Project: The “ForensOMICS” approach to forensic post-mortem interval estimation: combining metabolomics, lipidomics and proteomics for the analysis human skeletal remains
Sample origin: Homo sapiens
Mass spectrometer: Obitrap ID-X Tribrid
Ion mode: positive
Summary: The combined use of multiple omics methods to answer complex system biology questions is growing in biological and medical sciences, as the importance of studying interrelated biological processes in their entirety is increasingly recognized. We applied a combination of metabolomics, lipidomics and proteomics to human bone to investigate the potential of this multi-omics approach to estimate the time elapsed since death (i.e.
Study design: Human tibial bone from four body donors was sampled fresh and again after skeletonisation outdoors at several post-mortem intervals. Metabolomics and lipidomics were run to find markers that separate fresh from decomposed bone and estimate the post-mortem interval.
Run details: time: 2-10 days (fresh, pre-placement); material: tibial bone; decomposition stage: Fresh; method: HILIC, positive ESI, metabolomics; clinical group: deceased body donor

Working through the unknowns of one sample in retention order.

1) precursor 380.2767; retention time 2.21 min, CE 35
89.0592:18 103.0205:11 129.8697:10 195.1228:22 197.1887:15[C13H25O+] 255.7732:12 341.3423:14 380.2773:100[precursor]
Call: [M+Na]+ of C20H39NO4; a weak lead is 2-(12-hydroxyoctadecanoylamino)acetic acid, CCCCCCC(O)CCCCCCCCCCC(=O)NCC(=O)O or something close to it. Class: Carboxylic acids and derivatives. This ion alone may not settle the call.

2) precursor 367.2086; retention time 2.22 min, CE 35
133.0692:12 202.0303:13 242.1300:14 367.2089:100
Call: Best ion formula, uncertain: C18H32NaO6+. This scan alone may not settle the call.

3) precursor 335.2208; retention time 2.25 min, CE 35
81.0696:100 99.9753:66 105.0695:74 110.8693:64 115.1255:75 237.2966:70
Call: Composition C20H31O4+; not identified further. Much of the strong signal is not assigned to this ion.

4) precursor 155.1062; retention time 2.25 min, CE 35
55.0540:54[C4H7+] 67.0539:100[C5H7+ (C4H8O2 lost)] 93.9357:23 109.1007:41[C8H13+ (CH2O2 lost)] 125.0795:21
Call: Composition C9H15O2+; not identified further.
Chance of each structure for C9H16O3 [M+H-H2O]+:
Hexacyclonate, O=C(O)CC1(CO)CCCCC1, p=28%
other, p=72%

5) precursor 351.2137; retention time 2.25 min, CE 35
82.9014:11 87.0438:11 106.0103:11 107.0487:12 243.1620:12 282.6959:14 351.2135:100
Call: Composition C18H32NaO5+; not identified further. This ion alone may not settle the call.

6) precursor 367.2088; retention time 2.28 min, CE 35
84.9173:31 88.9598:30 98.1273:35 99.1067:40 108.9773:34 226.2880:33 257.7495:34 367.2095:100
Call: Best ion formula, uncertain: C18H32NaO6+. This scan alone may not settle the call. Much of the strong signal is not assigned to this ion. The spectrum may be mixed.

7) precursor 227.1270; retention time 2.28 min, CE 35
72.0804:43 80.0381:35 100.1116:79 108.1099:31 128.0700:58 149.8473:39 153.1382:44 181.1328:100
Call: Best ion formula, uncertain: C12H19O4+. This scan alone may not settle the call. Much of the strong signal is not assigned to this ion. The spectrum may be mixed.

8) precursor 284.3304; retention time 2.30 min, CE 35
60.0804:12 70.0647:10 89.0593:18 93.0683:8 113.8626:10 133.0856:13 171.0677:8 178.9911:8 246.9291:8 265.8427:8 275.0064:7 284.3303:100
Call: Best ion formula, uncertain: C19H42N+.

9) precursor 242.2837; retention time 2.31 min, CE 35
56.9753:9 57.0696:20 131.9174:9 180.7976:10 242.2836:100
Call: Composition C16H36N+; not identified further.

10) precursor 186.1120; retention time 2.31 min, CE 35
51.0679:9 54.0109:8 82.0648:26[C5H8N+] 168.1016:17[C9H14NO2+ (H2O lost)] 186.1118:100[precursor]
Call: [M+H]+ of C9H15NO3; best candidate, uncertain: Ecgonine, CN1C2CCC1C(C(=O)O)C(O)C2.
Chance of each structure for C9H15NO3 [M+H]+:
Ecgonine, CN1C2CCC1C(C(=O)O)C(O)C2, p=53%
COC(=O)C1CC2NC1CCC2O, p=6%
other, p=41%

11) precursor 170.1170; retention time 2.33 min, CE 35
62.9317:36 93.0569:100[C6H7N+•] 133.1138:36
Call: Ion C9H16NO2+, likely [M+H]+ of C9H15NO2; structure open.

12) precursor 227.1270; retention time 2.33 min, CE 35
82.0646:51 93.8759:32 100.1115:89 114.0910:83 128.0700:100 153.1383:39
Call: Best ion formula, uncertain: C12H19O4+. This scan alone may not settle the call. Much of the strong signal is not assigned to this ion.

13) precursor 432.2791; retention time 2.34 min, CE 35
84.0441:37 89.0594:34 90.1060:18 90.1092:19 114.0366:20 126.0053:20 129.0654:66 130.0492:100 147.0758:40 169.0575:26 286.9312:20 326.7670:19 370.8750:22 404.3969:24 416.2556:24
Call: Unassigned.

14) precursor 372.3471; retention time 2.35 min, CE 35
64.9463:14 89.0593:19 91.0665:14 126.8796:13 128.0701:23[C6H10NO2+] 133.0854:16 283.2622:100[C18H35O2+ (C4H11NO lost)] 320.8149:16 372.3470:40[precursor]
Call: [M]+ of C22H46NO3; a weak lead is 2-hexadecanoyloxyethyl-(2-hydroxyethyl)-dimethylazanium, CCCCCCCCCCCCCCCC(=O)OCC[N+](C)(C)CCO or something close to it. This scan alone may not settle the call.
Chance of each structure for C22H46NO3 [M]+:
2-hexadecanoyloxyethyl-(2-hydroxyethyl)-dimethylazanium, CCCCCCCCCCCCCCCC(=O)OCC[N+](C)(C)CCO, p=63%
other, p=37%

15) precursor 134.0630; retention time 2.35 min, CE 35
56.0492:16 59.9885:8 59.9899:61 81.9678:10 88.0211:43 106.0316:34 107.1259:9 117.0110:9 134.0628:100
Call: Losses from the precursor: C2H4 to 106.0316, C2H6O to 88.0211. Tentative formulas, best first: C5H12NOS+, score 0.75. If C5H12NOS+: peaks explained: 106.0316 C3H8NOS+, 88.0211 C3H6NS+, 59.9899 CH2NS+, 56.0492 C3H6N+.
